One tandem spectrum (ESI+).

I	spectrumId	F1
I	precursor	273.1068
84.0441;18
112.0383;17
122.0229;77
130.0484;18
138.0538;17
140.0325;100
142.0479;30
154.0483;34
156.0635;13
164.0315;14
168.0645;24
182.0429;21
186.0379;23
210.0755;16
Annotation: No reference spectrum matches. Candidate ion formulas, none certain: C11H17N2O6+ (75% of fragment height). Mass differences fit C3H9NO2 to 182.0429. Fragments with one fitting formula: 140.0325 C6H6NO3+, 130.0484 C5H8NO3+, 112.0383 C5H6NO2+, 84.0441 C4H6NO+. Possible markers: 84.0441 (glutamate or glutamine fragment). Retention 0.8 min.

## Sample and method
Source given for the study: food metagenome
Acquired on: maXis
Study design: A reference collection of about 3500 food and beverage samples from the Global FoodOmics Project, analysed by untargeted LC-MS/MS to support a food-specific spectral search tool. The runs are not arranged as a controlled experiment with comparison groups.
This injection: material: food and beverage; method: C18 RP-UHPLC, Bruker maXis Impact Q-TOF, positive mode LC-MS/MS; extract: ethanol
Title: Global Foodomics dataset 3500
Tags: food
MassIVE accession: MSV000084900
